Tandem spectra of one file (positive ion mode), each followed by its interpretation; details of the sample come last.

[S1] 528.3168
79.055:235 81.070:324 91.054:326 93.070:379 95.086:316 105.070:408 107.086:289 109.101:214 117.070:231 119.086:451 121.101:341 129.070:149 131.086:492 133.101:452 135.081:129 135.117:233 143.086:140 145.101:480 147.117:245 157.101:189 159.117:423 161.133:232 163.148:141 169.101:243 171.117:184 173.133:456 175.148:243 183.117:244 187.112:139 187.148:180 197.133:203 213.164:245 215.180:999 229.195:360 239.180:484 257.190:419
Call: Tentative composition C27H46NO9+. Estimated probability 0.60. Observed at 9.5 min.
Annotated peaks: m/z 79.055 C6H7+ | m/z 81.070 C6H9+ | m/z 91.054 C7H7+ | m/z 93.070 C7H9+ | m/z 95.086 C7H11+ | m/z 105.070 C8H9+ | m/z 107.086 C8H11+ | m/z 109.101 C8H13+ | m/z 117.070 C9H9+ | m/z 119.086 C9H11+ | m/z 121.101 C9H13+ | m/z 129.070 C10H9+ | m/z 131.086 C10H11+ | m/z 133.101 C10H13+ | m/z 135.081 C9H11O+ | m/z 135.117 C10H15+ | m/z 143.086 C11H11+ | m/z 145.101 C11H13+ | m/z 147.117 C11H15+ | m/z 157.101 C12H13+ | m/z 159.117 C12H15+ | m/z 161.133 C12H17+ | m/z 163.148 C12H19+ | m/z 169.101 C13H13+ | m/z 171.117 C13H15+ | m/z 173.133 C13H17+ | m/z 175.148 C13H19+ | m/z 183.117 C14H15+ | m/z 187.112 C13H15O+ | m/z 187.148 C14H19+ | m/z 197.133 C15H17+ | m/z 213.164 C16H21+ | m/z 215.180 C16H23+ | m/z 229.195 C17H25+ | m/z 239.180 C18H23+ | m/z 257.190 C18H25O+

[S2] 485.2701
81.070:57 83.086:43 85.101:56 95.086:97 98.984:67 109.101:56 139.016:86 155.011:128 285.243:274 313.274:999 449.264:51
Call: By mass alone: 109.101 C8H13+, 95.086 C7H11+, 85.101 C6H13+, 81.070 C6H9+. Observed at 9.5 min.

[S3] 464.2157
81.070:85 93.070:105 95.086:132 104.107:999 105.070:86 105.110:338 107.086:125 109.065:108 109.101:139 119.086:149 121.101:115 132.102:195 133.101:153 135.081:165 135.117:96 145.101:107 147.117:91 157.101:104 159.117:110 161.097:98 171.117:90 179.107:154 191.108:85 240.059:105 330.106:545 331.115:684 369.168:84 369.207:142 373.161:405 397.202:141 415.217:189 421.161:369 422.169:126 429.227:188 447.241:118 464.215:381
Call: Ion C30H30N3S+, likely [M+H]+ of C30H29N3S; structure open. A better scan would help confirm this. Estimated probability 0.72. Observed at 9.5 min.
Annotated peaks: m/z 81.070 C6H9+ | m/z 93.070 C7H9+ | m/z 95.086 C7H11+ | m/z 105.070 C8H9+ | m/z 107.086 C8H11+ | m/z 109.101 C8H13+ | m/z 119.086 C9H11+ | m/z 121.101 C9H13+ | m/z 133.101 C10H13+ | m/z 135.117 C10H15+ | m/z 145.101 C11H13+ | m/z 147.117 C11H15+ | m/z 157.101 C12H13+ | m/z 159.117 C12H15+ | m/z 171.117 C13H15+ | m/z 240.059 C13H10N3S+ | m/z 330.106 C20H16N3S+ (loss of C10H14) | m/z 331.115 C20H17N3S+• | m/z 369.168 C26H25S+ (loss of C4H5N3) | m/z 373.161 C23H23N3S+• | m/z 415.217 C30H27N2+ (loss of H3NS) | m/z 421.161 C27H23N3S+• | m/z 422.169 C27H24N3S+ (loss of C3H6) | m/z 464.215 C30H30N3S+ precursor

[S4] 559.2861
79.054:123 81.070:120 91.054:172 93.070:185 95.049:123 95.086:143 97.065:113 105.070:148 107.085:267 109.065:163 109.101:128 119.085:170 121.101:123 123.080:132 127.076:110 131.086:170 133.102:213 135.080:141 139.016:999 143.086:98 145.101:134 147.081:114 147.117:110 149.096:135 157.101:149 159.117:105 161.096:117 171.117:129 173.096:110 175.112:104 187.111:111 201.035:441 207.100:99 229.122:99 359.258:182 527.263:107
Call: Tentative composition C28H48O7PS+. Estimated probability 0.85. Observed at 9.6 min.
Annotated peaks: m/z 79.054 C6H7+ | m/z 81.070 C6H9+ | m/z 91.054 C7H7+ | m/z 93.070 C7H9+ | m/z 95.049 C6H7O+ | m/z 95.086 C7H11+ | m/z 97.065 C6H9O+ | m/z 105.070 C8H9+ | m/z 107.085 C8H11+ | m/z 109.065 C7H9O+ | m/z 109.101 C8H13+ | m/z 119.085 C9H11+ | m/z 121.101 C9H13+ | m/z 123.080 C8H11O+ | m/z 127.076 C7H11O2+ | m/z 131.086 C10H11+ | m/z 133.102 C10H13+ | m/z 135.080 C9H11O+ | m/z 139.016 C3H8O4P+ | m/z 143.086 C11H11+ | m/z 145.101 C11H13+ | m/z 147.081 C10H11O+ | m/z 147.117 C11H15+ | m/z 149.096 C10H13O+ | m/z 157.101 C12H13+ | m/z 159.117 C12H15+ | m/z 161.096 C11H13O+ | m/z 171.117 C13H15+ | m/z 173.096 C12H13O+ | m/z 175.112 C12H15O+ | m/z 187.111 C13H15O+ | m/z 201.035 C5H14O4PS+ | m/z 229.122 C15H17O2+ | m/z 359.258 C23H35O3+

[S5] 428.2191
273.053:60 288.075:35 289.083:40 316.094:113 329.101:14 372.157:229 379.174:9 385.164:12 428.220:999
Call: Likely metal adduct ion. Estimated probability 0.66. Observed at 9.6 min.

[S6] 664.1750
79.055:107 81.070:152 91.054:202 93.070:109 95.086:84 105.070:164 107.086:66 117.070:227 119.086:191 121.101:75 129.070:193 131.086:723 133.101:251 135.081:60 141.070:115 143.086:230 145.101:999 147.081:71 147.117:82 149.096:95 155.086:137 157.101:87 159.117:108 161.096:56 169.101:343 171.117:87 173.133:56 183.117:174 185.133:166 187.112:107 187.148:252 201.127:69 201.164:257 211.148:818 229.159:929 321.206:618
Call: By mass alone: 173.133 C13H17+, 171.117 C13H15+, 169.101 C13H13+, 159.117 C12H15+, 157.101 C12H13+, 155.086 C12H11+, 149.096 C10H13O+, 147.117 C11H15+, 145.101 C11H13+, 143.086 C11H11+, 141.070 C11H9+, 135.081 C9H11O+, 133.101 C10H13+, 131.086 C10H11+, 129.070 C10H9+, 121.101 C9H13+, 119.086 C9H11+, 117.070 C9H9+, 107.086 C8H11+, 105.070 C8H9+, 95.086 C7H11+, 93.070 C7H9+, 91.054 C7H7+, 81.070 C6H9+, 79.055 C6H7+. Possible markers: 91.054 (benzyl or tropylium). Observed at 9.6 min.

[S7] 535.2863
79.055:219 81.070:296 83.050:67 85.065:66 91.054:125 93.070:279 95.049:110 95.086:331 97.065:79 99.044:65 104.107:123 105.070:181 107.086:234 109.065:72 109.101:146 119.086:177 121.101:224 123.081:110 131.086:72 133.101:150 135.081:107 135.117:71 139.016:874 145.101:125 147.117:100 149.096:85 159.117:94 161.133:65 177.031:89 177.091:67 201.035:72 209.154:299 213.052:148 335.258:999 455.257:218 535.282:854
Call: By mass alone: 161.133 C12H17+, 159.117 C12H15+, 149.096 C10H13O+, 147.117 C11H15+, 145.101 C11H13+, 135.117 C10H15+, 135.081 C9H11O+, 133.101 C10H13+, 131.086 C10H11+, 123.081 C8H11O+, 121.101 C9H13+, 119.086 C9H11+, 109.101 C8H13+, 109.065 C7H9O+, 107.086 C8H11+, 105.070 C8H9+, 104.107 C5H14NO+, 99.044 C5H7O2+, 97.065 C6H9O+, 95.086 C7H11+, 95.049 C6H7O+, 93.070 C7H9+, 91.054 C7H7+, 85.065 C5H9O+, 83.050 C5H7O+, 81.070 C6H9+, 79.055 C6H7+. Observed at 9.6 min.

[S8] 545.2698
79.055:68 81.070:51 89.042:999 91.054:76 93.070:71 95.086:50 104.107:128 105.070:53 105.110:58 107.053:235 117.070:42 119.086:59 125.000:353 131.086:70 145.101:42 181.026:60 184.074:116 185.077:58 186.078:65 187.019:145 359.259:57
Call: By mass alone: 131.086 C10H11+, 119.086 C9H11+, 105.070 C8H9+, 104.107 C5H14NO+, 95.086 C7H11+, 93.070 C7H9+, 91.054 C7H7+, 81.070 C6H9+, 79.055 C6H7+. Observed at 9.6 min.

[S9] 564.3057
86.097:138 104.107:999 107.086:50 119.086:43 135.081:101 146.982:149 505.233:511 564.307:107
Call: Likely the lipid LPC 20:5 (C28H48NO7P, [M+Na]+). Estimated probability 0.72. Observed at 9.6 min.
Annotated peaks: m/z 86.097 C5H12N+ | m/z 104.107 C5H14NO+ | m/z 107.086 C8H11+ | m/z 119.086 C9H11+ | m/z 135.081 C9H11O+ | m/z 146.982 C2H5NaO4P+ | m/z 505.233 C25H39NaO7P+ (loss of C3H9N) | m/z 564.307 C28H48NNaO7P+ precursor

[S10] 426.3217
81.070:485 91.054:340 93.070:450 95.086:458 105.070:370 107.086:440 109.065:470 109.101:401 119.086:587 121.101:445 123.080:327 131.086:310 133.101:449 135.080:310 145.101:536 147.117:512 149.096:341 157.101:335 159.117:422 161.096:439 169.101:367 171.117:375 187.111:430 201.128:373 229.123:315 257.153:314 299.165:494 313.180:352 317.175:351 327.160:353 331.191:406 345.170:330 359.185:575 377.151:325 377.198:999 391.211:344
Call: Ion C24H44NO5+, likely [M+NH4]+ of C24H40O5; structure open. Estimated probability 0.94. Observed at 9.7 min.
Annotated peaks: m/z 81.070 C6H9+ | m/z 91.054 C7H7+ | m/z 93.070 C7H9+ | m/z 95.086 C7H11+ | m/z 105.070 C8H9+ | m/z 107.086 C8H11+ | m/z 109.065 C7H9O+ | m/z 109.101 C8H13+ | m/z 119.086 C9H11+ | m/z 121.101 C9H13+ | m/z 123.080 C8H11O+ | m/z 131.086 C10H11+ | m/z 133.101 C10H13+ | m/z 135.080 C9H11O+ | m/z 145.101 C11H13+ | m/z 147.117 C11H15+ | m/z 149.096 C10H13O+ | m/z 157.101 C12H13+ | m/z 159.117 C12H15+ | m/z 161.096 C11H13O+ | m/z 169.101 C13H13+ | m/z 171.117 C13H15+ | m/z 187.111 C13H15O+ | m/z 201.128 C14H17O+ | m/z 229.123 C15H17O2+ (loss of C9H27NO3)

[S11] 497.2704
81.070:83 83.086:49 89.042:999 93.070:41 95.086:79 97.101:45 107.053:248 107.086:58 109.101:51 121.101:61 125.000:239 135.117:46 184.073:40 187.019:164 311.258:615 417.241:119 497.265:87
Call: Ranked ion formulas (unconfirmed): C28H42NaO4S+, score 0.11. By mass alone: 121.101 C9H13+, 109.101 C8H13+, 107.086 C8H11+, 95.086 C7H11+, 81.070 C6H9+. Observed at 9.7 min.

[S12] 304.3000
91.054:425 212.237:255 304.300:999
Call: Benzododecinium, CCCCCCCCCCCC[N+](C)(C)Cc1ccccc1 or a close isomer (C21H38N, [M]+). Likely class: Benzene and substituted derivatives. Estimated probability 0.97. Observed at 9.7 min.
Annotated peaks: m/z 91.054 C7H7+ | m/z 212.237 C14H30N+ (loss of C7H8) | m/z 304.300 C21H38N+ precursor
Candidates for C21H38N [M]+, with the chance of each: Benzododecinium, CCCCCCCCCCCC[N+](C)(C)Cc1ccccc1 (0.97) | other (0.03)

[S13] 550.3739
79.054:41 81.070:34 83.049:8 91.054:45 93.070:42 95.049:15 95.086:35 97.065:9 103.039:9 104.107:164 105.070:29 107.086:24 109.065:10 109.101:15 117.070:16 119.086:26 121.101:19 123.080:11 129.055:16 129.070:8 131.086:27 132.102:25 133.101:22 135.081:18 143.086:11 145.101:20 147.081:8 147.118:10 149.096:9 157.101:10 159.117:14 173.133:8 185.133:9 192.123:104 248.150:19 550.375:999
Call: Tentative composition C31H52NO7+. Estimated probability 0.76. Observed at 9.7 min.
Annotated peaks: m/z 79.054 C6H7+ | m/z 81.070 C6H9+ | m/z 83.049 C5H7O+ | m/z 91.054 C7H7+ | m/z 93.070 C7H9+ | m/z 95.049 C6H7O+ | m/z 95.086 C7H11+ | m/z 97.065 C6H9O+ | m/z 103.039 C4H7O3+ | m/z 104.107 C5H14NO+ | m/z 105.070 C8H9+ | m/z 107.086 C8H11+ | m/z 109.065 C7H9O+ | m/z 109.101 C8H13+ | m/z 117.070 C9H9+ | m/z 119.086 C9H11+ | m/z 121.101 C9H13+ | m/z 123.080 C8H11O+ | m/z 129.055 C6H9O3+ | m/z 129.070 C10H9+ | m/z 131.086 C10H11+ | m/z 132.102 C6H14NO2+ | m/z 133.101 C10H13+ | m/z 135.081 C9H11O+ | m/z 143.086 C11H11+ | m/z 145.101 C11H13+ | m/z 147.081 C10H11O+ | m/z 147.118 C11H15+ | m/z 149.096 C10H13O+ | m/z 157.101 C12H13+ | m/z 159.117 C12H15+ | m/z 173.133 C13H17+ | m/z 185.133 C14H17+ | m/z 192.123 C8H18NO4+ | m/z 248.150 C11H22NO5+ | m/z 550.375 C31H52NO7+ precursor

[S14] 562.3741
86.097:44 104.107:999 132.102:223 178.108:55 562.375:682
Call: Tentative composition C32H52NO7+. Likely class: Glycerolipids. Estimated probability 0.85. Observed at 9.7 min.
Annotated peaks: m/z 86.097 C5H12N+ | m/z 104.107 C5H14NO+ | m/z 132.102 C6H14NO2+ | m/z 178.108 C7H16NO4+ | m/z 562.375 C32H52NO7+ precursor

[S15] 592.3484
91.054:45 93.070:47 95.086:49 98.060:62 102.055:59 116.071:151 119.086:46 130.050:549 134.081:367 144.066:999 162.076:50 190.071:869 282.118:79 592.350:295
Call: Tentative composition C32H50NO9+. A better scan would help confirm this. Estimated probability 0.81. Observed at 9.7 min.
Annotated peaks: m/z 91.054 C7H7+ | m/z 93.070 C7H9+ | m/z 95.086 C7H11+ | m/z 98.060 C5H8NO+ | m/z 102.055 C4H8NO2+ | m/z 116.071 C5H10NO2+ | m/z 119.086 C9H11+ | m/z 130.050 C5H8NO3+ | m/z 134.081 C5H12NO3+ | m/z 144.066 C6H10NO3+ | m/z 162.076 C6H12NO4+ | m/z 190.071 C7H12NO5+ | m/z 282.118 C10H20NO8+ | m/z 592.350 C32H50NO9+ precursor

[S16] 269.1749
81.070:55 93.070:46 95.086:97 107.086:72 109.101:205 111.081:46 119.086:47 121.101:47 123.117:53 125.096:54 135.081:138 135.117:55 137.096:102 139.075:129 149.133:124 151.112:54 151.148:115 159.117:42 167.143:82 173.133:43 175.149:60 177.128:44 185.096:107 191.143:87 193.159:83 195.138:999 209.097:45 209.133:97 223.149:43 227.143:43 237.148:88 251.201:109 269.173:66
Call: Ion C15H25O4+, likely [M+H]+ of C15H24O4; structure open. Estimated probability 0.90. Observed at 9.7 min.
Annotated peaks: m/z 81.070 C6H9+ (loss of C9H16O4) | m/z 93.070 C7H9+ (loss of C8H16O4) | m/z 95.086 C7H11+ (loss of C8H14O4) | m/z 107.086 C8H11+ (loss of C7H14O4) | m/z 109.101 C8H13+ (loss of C7H12O4) | m/z 111.081 C7H11O+ (loss of C8H14O3) | m/z 119.086 C9H11+ (loss of C6H14O4) | m/z 121.101 C9H13+ (loss of C6H12O4) | m/z 123.117 C9H15+ (loss of C6H10O4) | m/z 125.096 C8H13O+ (loss of C7H12O3) | m/z 135.081 C9H11O+ (loss of C6H14O3) | m/z 135.117 C10H15+ (loss of C5H10O4) | m/z 137.096 C9H13O+ (loss of C6H12O3) | m/z 139.075 C8H11O2+ (loss of C7H14O2) | m/z 149.133 C11H17+ (loss of C4H8O4) | m/z 151.112 C10H15O+ (loss of C5H10O3) | m/z 151.148 C11H19+ (loss of C4H6O4) | m/z 159.117 C12H15+ (loss of C3H10O4) | m/z 167.143 C11H19O+ (loss of C4H6O3) | m/z 173.133 C13H17+ (loss of C2H8O4) | m/z 175.149 C13H19+ (loss of C2H6O4) | m/z 177.128 C12H17O+ (loss of C3H8O3) | m/z 185.096 C13H13O+ (loss of C2H12O3) | m/z 191.143 C13H19O+ (loss of C2H6O3) | m/z 193.159 C13H21O+ (loss of C2H4O3) | m/z 195.138 C12H19O2+ (loss of C3H6O2) | m/z 237.148 C14H21O3+ (loss of CH4O) | m/z 269.173 C15H25O4+ precursor

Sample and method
Source given for the study: Ocean Environmental Samples
Mass spectrometer: Q Exactive
Method: Q Exactive
Data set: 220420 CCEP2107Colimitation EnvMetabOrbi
